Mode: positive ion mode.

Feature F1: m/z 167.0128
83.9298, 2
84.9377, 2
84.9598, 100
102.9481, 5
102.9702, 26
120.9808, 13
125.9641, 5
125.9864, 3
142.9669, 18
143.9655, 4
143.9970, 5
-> Likely inorganic or metal-containing ion. (p = 0.80). It comes off at 5.4 min.

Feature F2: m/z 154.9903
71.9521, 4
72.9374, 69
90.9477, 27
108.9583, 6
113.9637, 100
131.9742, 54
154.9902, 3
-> Likely inorganic or metal-containing ion. (p = 0.80). It comes off at 5.4 min.

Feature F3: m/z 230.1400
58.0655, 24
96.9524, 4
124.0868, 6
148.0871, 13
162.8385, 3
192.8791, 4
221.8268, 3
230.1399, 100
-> Best ion formula, uncertain: C12H16N5+. (p = 0.56). It comes off at 5.5 min.
Peak formulas, by exact mass: 230.1399 C12H16N5+ (precursor); 148.0871 C8H10N3+; 124.0868 C6H10N3+; 58.0655 C3H8N+
Possible structures for C12H15N5 [M+H]+ (probability): Cc1cc(Nc2cc(C)nc(C)n2)nc(C)n1 (45%); something else (55%)

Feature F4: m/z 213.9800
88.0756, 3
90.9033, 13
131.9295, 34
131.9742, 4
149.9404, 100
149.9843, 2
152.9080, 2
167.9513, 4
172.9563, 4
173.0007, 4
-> Likely inorganic or metal-containing ion. (p = 0.80). It comes off at 5.5 min.

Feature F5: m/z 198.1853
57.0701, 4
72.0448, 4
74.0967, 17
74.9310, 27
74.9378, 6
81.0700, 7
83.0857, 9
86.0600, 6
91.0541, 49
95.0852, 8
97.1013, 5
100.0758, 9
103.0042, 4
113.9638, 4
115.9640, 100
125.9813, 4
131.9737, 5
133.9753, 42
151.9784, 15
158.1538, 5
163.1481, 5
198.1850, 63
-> The ion is C12H24NO+. This scan alone may not settle the call. Much of the strong signal is not assigned to this ion. It comes off at 5.5 min.

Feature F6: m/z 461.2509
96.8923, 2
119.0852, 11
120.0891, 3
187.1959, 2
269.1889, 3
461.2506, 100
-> Best ion formula, uncertain: C24H38NaO7+. This scan alone may not settle the call. (p = 0.71). It comes off at 5.5 min.
Peak formulas, by exact mass: 461.2506 C24H38NaO7+ (precursor); 269.1889 C19H25O+; 119.0852 C9H11+

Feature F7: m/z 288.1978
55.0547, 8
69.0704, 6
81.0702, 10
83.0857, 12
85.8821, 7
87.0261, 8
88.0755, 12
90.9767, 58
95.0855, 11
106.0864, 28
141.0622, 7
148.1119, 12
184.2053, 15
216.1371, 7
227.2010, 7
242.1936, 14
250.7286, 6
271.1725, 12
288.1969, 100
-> Low-mass fragments fit 106.0864 C4H12NO2+, 95.0855 C7H11+, 88.0755 C4H10NO+, 83.0857 C6H11+, 81.0702 C6H9+. It comes off at 5.5 min.

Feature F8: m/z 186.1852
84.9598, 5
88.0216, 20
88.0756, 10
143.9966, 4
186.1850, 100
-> The ion is C11H24NO+. This scan alone may not settle the call. It comes off at 5.5 min.

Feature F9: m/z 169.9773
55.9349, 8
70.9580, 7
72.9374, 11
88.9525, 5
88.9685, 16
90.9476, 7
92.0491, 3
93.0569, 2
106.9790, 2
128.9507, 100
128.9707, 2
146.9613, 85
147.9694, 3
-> Likely inorganic or metal-containing ion. (p = 0.80). It comes off at 5.5 min.

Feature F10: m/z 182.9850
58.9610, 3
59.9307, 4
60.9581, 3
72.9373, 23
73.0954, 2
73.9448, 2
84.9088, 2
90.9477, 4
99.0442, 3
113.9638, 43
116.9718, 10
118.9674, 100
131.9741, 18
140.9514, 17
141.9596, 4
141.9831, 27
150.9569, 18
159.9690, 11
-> Likely inorganic or metal-containing ion. (p = 0.80). It comes off at 5.6 min.

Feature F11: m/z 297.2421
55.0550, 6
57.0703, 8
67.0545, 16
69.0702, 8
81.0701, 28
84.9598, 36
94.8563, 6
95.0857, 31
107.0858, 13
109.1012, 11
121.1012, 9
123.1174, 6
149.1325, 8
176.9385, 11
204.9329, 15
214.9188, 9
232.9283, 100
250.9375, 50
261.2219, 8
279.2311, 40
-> The ion is C18H33O3+. Much of the strong signal is not assigned to this ion. It comes off at 5.6 min.

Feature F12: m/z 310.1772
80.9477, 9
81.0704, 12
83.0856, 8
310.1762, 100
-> Ion C18H25NNaO2+, likely [M+Na]+ of C18H25NO2; structure open. This ion alone may not settle the call. (p = 0.71). It comes off at 5.6 min.
Peak formulas, by exact mass: 310.1762 C18H25NNaO2+ (precursor); 83.0856 C6H11+; 81.0704 C6H9+

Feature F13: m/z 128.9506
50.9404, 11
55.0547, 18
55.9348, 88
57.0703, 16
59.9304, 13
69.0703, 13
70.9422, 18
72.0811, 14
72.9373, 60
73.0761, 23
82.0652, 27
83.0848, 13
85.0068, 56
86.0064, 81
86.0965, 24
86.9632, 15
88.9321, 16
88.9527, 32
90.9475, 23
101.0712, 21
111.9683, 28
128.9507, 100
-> Probably not a sample metabolite as such: iron adduct ion, FeC2H3NO2+. This scan alone may not settle the call. (p = 0.95). It comes off at 5.6 min.

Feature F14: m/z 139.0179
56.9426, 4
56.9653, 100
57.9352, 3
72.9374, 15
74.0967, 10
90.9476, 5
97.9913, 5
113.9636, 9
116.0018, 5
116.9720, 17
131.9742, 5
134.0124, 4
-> Likely inorganic or metal-containing ion. (p = 0.80). It comes off at 5.6 min.

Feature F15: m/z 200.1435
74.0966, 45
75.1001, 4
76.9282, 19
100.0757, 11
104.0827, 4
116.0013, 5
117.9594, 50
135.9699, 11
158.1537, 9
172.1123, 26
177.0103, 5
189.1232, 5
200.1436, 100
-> The ion is C14H18N+. This scan alone may not settle the call. It comes off at 5.6 min.

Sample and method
Species: Homo sapiens
Mass spectrometer: Q Exactive
Preparation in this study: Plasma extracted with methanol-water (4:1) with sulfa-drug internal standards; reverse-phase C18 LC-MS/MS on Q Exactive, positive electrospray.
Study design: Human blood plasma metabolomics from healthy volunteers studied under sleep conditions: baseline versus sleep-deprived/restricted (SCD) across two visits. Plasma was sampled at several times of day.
Material: blood plasma
Time: Visit2
Method: C18 positive mode Q Exactive
Sampling clock time: 8:05
Clinical group: healthy baseline
Extract: methanol-water (4:1)
Data set: ONR Primary - Human-Plasma
